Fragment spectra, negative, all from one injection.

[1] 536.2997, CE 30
78.959  2 "O3P-",
152.994  3 "C3H6O5P-",
156.065  1,
239.238  1,
375.229  6 "C19H36O5P-",
393.241  19 "C19H38O6P-",
421.268  1,
536.301  100 "C25H47NO9P- precursor"
ID: C25H47NO9P-; most likely C25H48NO9P as [M-H]-. No structure assigned. Estimated probability 0.85. Observed at 68 s.

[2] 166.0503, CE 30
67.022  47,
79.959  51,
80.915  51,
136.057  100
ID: Ion formula probably C8H8NO3-. This ion alone may not settle the call. Much of the strong signal is not assigned to this ion. Observed at 68 s.

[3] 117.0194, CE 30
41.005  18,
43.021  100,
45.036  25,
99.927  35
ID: Ion formula C4H5O4-; adduct and structure open. Possibly formed in the source. Much of the strong signal is not assigned to this ion. Observed at 69 s.

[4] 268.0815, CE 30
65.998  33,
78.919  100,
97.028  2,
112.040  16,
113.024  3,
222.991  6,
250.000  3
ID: Ion formula probably C12H14NO6-. This ion alone may not settle the call. Much of the strong signal is not assigned to this ion. The spectrum may be mixed. Observed at 69 s.

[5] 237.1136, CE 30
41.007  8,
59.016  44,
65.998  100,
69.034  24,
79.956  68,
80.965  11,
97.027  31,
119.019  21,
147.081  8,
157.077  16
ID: Ion formula C13H17O4-; adduct and structure open. This scan alone may not settle the call. Much of the strong signal is not assigned to this ion. The spectrum may be mixed. Observed at 69 s.

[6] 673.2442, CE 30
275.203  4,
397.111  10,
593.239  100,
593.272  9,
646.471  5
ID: Ranked ion formulas (unconfirmed): C34H41O14-, score 0.10. Observed at 70 s.

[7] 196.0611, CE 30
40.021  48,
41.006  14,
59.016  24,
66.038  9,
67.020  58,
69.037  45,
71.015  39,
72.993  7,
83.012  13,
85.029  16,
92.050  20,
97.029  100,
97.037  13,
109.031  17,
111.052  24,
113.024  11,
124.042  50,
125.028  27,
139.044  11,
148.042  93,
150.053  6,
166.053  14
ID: Ion formula probably C9H10NO4-. This scan alone may not settle the call. Observed at 70 s.

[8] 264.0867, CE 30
41.999  100 "CNO-",
43.021  18,
45.034  28 "C2H5O-",
75.011  26,
91.055  17 "C7H7-",
109.041  25,
117.034  32 "C8H5O-",
118.067  71 "C8H8N-",
138.059  31,
146.063  29,
164.053  8
ID: Tentatively 2-[(2-ethoxy-2-oxoacetyl)amino]-3-phenylpropanoic acid, CCOC(=O)C(=O)NC(Cc1ccccc1)C(=O)O (C13H15NO5, [M-H]-). Likely class: Carboxylic acids and derivatives. Estimated probability 0.59. Observed at 70 s.
Ranked candidates for C13H15NO5 [M-H]-: 2-[(2-ethoxy-2-oxoacetyl)amino]-3-phenylpropanoic acid, CCOC(=O)C(=O)NC(Cc1ccccc1)C(=O)O (0.59); CCOC(=O)C(Cc1ccccc1)NC(=O)C(=O)O (in silico) (0.03); not listed (0.38)

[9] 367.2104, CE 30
41.003  14 "C2HO-",
43.020  22 "C2H3O-",
59.016  34,
81.033  21,
83.049  14 "C5H7O-",
87.010  20 "C3H3O3-",
93.033  12 "C6H5O-",
95.050  36 "C6H7O-",
97.028  50 "C5H5O2-",
97.066  12 "C6H9O-",
99.046  20 "C5H7O2-",
107.050  19 "C7H7O-",
124.044  21,
125.062  21,
129.021  40 "C5H5O4-",
137.062  100 "C8H9O2-",
149.096  19 "C10H13O-",
161.063  12,
161.099  31,
166.016  12,
227.023  14,
349.268  29
ID: C20H31O6-; most likely C20H32O6 as [M-H]-. No structure assigned. This scan alone may not settle the call. Estimated probability 0.86. Observed at 70 s.

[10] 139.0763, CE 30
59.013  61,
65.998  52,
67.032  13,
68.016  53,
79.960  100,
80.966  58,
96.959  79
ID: Ion formula probably C8H11O2-. This scan alone may not settle the call. Much of the strong signal is not assigned to this ion. The spectrum may be mixed. Observed at 71 s.

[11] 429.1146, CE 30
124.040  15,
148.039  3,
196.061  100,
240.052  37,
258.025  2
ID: Ranked ion formulas (unconfirmed): C17H21N2O11-, score 0.60. Assuming C17H21N2O11-: assigned ions: 240.052 C10H10NO6-, 196.061 C9H10NO4-, 124.040 C6H6NO2-. Observed at 71 s.

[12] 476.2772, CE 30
61.988  5,
162.012  3,
243.171  4,
283.263  100 "C18H35O2-",
307.115  5,
340.184  6,
376.150  3,
394.241  14,
419.254  3,
449.295  10,
476.275  30 "C23H43NO7P- precursor"
ID: Ion formula probably C23H43NO7P-. This ion alone may not settle the call. Estimated probability 0.81. Observed at 71 s.

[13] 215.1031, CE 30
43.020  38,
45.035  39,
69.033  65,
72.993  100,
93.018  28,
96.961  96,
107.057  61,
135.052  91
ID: Ion formula probably C12H16NaO2-. This ion alone may not settle the call. Much of the strong signal is not assigned to this ion. Observed at 71 s.

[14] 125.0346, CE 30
42.000  100 "CNO- loss of C4H5NO"
ID: Ion formula probably C5H5N2O2-. This scan alone may not settle the call. Estimated probability 0.90. Observed at 72 s.
Ranked candidates for C5H6N2O2 [M-H]-: Thymine, Cc1cnc(O)nc1O (0.17); not listed (0.83)

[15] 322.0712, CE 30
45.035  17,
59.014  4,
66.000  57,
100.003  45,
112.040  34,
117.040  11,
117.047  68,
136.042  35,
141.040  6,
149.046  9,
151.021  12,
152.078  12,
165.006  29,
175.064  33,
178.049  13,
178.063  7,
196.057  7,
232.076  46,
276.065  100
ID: Neutral losses: CH2O2 to 276.065. By mass alone: 112.040 C5H6NO2-, 100.003 C3H2NO3-, 45.035 C2H5O-. Ranked ion formulas (unconfirmed): C10H16N3O7S-, score 0.41. The spectrum may be mixed. Observed at 72 s.

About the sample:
Acquired on: ABI Sciex 6600 TripleTOF
Preparation in this study: Frozen holobiont ground, extracted with methanol/acetonitrile/water (2:2:1), dried, reconstituted in acetonitrile/water; HILIC (BEH Amide) LC-MS/MS on TripleTOF 6600, IDA, positive and negative modes.
Run details: run type: pooled QC; method: HILIC, negative mode; chromatography: HILIC; ACQUITY UPLC BEH Amide (100 x 2.1mm,1.7um); material: Holobiont; sample source: holobiont
Study: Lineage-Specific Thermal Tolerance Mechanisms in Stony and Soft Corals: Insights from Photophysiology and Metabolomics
